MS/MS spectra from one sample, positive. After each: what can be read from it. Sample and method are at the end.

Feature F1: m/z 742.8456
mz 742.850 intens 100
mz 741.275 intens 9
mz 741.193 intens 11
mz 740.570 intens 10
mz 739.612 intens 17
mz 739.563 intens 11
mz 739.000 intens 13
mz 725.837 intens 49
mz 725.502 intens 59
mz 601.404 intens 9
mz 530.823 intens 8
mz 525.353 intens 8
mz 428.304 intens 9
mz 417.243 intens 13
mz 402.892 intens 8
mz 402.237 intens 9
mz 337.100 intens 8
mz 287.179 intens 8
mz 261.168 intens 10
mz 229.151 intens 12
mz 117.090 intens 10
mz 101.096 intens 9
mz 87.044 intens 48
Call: By mass alone: 101.096 C6H13O+, 87.044 C4H7O2+. Retention time: 11.0 min.

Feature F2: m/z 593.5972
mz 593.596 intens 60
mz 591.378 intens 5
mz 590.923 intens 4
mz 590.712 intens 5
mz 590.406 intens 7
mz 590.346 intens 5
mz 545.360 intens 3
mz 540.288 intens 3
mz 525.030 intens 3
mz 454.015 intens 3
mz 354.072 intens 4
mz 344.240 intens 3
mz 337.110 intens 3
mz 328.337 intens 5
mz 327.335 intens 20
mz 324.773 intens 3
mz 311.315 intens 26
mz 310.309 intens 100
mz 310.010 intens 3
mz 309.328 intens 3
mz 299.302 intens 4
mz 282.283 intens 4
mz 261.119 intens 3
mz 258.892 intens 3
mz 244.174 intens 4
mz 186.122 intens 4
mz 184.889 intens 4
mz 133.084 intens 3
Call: Tentatively CCCCCCCCCCCCCCCCCC(=O)NCCNC(=O)CCCCCCCCCCCCCCCCC or a related isomer (C38H76N2O2, [M+H]+). This scan alone may not settle the call. Retention time: 10.9 min.
Structure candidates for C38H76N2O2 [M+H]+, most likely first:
CCCCCCCCCCCCCCCCCC(=O)NCCNC(=O)CCCCCCCCCCCCCCCCC (0.62)
CC(C)CCCCCCCCCCCCCCC(=O)NCCNC(=O)CCCCCCCCCCCCCCC(C)C (0.04)
not listed (0.34)
Peak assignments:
m/z 593.596 C38H77N2O2+ (precursor)
m/z 327.335 C20H43N2O+
m/z 310.309 C20H40NO+

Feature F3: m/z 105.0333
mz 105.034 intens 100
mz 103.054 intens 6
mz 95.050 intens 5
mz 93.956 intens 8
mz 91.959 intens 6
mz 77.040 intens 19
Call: Likely formula C7H4O ([M+H]+, ion C7H5O+). Retention time: 11.3 min.

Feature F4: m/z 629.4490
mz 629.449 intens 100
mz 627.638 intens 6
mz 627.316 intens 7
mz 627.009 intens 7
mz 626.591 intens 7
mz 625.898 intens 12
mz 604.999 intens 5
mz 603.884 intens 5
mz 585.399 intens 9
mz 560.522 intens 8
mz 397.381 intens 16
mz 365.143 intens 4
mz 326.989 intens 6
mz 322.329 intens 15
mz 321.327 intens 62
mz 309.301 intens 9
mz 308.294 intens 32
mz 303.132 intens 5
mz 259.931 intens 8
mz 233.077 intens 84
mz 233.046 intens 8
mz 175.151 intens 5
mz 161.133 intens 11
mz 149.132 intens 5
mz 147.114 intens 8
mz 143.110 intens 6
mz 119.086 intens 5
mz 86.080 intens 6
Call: Ion formula probably C37H61N2O6+. This scan alone may not settle the call. Retention time: 10.8 min.
Peak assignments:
m/z 629.449 C37H61N2O6+ (precursor)
m/z 321.327 C21H41N2+
m/z 308.294 C20H38NO+
m/z 233.077 C8H13N2O6+
m/z 161.133 C12H17+
m/z 149.132 C11H17+
m/z 119.086 C9H11+

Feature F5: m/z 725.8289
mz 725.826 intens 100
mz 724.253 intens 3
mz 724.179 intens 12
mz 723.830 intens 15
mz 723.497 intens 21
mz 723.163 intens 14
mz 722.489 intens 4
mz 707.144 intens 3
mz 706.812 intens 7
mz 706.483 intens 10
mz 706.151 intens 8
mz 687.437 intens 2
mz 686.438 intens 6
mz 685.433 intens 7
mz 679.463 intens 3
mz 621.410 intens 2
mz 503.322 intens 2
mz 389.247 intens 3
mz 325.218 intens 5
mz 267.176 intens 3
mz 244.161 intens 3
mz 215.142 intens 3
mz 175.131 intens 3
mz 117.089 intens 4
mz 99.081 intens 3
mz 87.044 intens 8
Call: By mass alone: 99.081 C6H11O+, 87.044 C4H7O2+. Retention time: 10.7 min.

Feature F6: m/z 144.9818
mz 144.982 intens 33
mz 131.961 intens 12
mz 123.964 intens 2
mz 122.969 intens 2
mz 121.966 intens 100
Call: Likely inorganic or metal-containing ion. Retention time: 11.0 min.

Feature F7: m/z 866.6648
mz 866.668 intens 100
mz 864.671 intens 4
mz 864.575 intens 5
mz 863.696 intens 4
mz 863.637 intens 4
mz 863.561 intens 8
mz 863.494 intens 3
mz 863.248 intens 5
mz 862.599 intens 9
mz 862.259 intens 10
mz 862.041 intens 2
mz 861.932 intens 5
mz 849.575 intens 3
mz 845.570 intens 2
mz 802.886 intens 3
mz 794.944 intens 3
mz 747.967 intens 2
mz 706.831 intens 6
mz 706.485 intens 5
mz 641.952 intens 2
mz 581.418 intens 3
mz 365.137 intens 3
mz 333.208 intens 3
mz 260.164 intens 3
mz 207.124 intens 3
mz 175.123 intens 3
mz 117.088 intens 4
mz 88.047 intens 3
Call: Ion formula probably C48H93NNaO10+. This ion alone may not settle the call. Retention time: 10.6 min.

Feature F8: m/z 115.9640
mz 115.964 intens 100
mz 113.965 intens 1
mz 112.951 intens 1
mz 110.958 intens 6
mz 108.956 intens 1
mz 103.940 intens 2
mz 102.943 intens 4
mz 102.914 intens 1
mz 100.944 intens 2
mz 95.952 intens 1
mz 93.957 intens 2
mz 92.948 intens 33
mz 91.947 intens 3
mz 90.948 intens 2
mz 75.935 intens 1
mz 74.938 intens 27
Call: Likely inorganic or metal-containing ion. Retention time: 11.1 min.

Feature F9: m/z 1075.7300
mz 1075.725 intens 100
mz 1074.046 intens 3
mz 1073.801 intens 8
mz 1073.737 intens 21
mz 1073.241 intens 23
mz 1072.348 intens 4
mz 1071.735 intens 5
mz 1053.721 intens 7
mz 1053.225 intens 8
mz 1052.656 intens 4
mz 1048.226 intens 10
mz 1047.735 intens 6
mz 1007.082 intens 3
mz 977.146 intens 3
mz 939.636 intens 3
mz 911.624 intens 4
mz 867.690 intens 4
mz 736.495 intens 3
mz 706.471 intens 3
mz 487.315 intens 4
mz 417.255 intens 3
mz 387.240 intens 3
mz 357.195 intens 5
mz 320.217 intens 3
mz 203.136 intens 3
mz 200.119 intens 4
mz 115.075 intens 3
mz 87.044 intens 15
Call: Mass differences fit CO to 1047.735. By mass alone: 87.044 C4H7O2+. Retention time: 10.7 min.

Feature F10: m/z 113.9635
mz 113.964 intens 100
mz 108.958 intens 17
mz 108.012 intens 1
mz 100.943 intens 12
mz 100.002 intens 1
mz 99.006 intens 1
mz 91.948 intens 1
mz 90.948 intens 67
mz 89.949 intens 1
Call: Likely inorganic or metal-containing ion. Retention time: 11.1 min.

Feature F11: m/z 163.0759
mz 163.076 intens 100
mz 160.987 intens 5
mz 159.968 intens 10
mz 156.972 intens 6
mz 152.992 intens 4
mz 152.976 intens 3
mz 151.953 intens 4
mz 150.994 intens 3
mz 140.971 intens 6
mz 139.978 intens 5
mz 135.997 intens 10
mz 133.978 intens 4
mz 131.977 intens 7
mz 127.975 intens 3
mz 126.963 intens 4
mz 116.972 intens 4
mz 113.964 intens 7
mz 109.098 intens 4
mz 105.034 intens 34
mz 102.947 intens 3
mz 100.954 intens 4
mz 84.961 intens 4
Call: The ion is C10H11O2+. This scan alone may not settle the call. Retention time: 11.2 min.

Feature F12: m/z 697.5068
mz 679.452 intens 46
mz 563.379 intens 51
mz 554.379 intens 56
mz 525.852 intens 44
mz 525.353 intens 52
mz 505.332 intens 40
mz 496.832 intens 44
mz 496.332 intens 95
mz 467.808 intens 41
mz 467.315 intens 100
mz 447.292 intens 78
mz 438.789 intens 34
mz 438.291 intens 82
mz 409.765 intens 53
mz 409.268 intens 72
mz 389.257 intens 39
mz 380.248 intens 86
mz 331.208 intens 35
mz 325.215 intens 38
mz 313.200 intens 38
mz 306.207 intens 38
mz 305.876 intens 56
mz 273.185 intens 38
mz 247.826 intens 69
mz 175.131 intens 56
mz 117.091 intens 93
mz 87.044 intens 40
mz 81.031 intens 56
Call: By mass alone: 87.044 C4H7O2+. Retention time: 10.6 min.

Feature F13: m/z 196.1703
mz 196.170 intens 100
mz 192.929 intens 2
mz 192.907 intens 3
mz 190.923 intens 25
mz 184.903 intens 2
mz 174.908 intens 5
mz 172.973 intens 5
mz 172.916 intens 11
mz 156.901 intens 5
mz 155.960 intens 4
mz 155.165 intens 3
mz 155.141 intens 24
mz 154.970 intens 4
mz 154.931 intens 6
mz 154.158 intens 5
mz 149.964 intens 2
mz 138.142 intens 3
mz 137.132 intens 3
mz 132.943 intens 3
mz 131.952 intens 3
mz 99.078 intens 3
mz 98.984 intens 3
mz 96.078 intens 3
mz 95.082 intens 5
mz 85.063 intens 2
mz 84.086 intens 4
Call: The ion is C12H22NO+. This scan alone may not settle the call. Retention time: 11.1 min.

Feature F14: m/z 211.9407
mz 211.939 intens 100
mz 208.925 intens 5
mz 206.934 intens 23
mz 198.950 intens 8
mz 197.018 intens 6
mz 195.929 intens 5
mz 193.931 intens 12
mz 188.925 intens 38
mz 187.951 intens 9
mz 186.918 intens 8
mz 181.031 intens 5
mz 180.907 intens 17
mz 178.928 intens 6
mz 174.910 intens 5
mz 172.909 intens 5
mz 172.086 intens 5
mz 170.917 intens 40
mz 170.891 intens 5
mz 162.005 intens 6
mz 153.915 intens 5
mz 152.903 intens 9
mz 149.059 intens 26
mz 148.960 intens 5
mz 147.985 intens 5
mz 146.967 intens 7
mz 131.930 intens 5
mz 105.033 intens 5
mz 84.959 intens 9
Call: Likely inorganic or metal-containing ion. Retention time: 11.1 min.

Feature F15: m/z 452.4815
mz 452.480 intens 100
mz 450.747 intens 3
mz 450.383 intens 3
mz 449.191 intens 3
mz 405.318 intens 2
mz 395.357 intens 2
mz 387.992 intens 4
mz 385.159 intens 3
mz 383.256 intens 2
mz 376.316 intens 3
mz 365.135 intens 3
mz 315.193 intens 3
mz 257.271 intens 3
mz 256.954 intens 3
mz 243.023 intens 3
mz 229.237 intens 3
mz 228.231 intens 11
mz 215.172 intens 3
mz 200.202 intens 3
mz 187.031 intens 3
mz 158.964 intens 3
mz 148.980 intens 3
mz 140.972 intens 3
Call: Ion formula probably C30H62NO+. This scan alone may not settle the call. Retention time: 10.6 min.

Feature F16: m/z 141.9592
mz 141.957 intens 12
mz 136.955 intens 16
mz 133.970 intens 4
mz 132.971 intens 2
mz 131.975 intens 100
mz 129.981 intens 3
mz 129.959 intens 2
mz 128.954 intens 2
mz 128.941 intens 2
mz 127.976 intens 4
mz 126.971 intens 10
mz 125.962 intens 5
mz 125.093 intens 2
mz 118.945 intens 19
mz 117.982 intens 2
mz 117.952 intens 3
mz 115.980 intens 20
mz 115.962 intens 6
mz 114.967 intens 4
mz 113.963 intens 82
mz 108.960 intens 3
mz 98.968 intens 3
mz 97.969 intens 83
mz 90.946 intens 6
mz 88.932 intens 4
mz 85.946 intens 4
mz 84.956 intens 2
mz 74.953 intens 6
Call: Likely inorganic or metal-containing ion. Retention time: 11.2 min.

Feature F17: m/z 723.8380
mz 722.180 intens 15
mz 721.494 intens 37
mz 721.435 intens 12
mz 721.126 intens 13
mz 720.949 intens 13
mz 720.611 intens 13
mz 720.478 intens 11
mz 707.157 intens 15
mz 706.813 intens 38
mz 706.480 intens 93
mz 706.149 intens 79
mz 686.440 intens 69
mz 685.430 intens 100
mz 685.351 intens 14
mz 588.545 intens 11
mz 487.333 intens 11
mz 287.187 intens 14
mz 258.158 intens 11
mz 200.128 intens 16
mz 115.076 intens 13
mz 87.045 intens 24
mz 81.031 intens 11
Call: Mass differences fit NH3 to 706.813. By mass alone: 87.045 C4H7O2+. Retention time: 10.6 min.

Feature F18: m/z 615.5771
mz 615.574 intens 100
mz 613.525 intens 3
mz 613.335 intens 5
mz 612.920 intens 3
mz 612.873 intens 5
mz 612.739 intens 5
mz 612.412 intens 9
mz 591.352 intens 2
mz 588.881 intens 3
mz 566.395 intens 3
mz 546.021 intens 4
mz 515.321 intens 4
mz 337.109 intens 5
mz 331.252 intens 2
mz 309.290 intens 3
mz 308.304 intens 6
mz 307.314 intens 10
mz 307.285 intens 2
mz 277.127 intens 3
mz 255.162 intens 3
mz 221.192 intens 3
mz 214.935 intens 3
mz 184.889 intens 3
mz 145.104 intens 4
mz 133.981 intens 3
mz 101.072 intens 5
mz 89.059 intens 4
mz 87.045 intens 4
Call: By mass alone: 101.072 C4H9N2O+, 89.059 C4H9O2+. Commonly read as 89.059 (polyethylene glycol unit), though other structures fit. Retention time: 10.8 min.

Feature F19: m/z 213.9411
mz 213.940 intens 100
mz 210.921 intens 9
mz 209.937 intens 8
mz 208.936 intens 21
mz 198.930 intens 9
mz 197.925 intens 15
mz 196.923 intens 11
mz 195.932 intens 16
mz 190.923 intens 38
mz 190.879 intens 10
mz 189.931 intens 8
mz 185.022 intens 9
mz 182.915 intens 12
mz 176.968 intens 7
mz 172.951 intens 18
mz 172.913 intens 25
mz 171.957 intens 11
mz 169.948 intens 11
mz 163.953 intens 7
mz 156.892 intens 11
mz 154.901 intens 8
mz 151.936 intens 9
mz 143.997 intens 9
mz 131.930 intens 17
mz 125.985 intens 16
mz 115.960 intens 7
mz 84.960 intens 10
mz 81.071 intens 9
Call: Likely inorganic or metal-containing ion. Retention time: 11.1 min.

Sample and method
Sample origin: Homo sapiens
Instrument: maXis
Material: feces
Title: Danone fermentation study
Keywords: fecal, fermentation, fermented foods
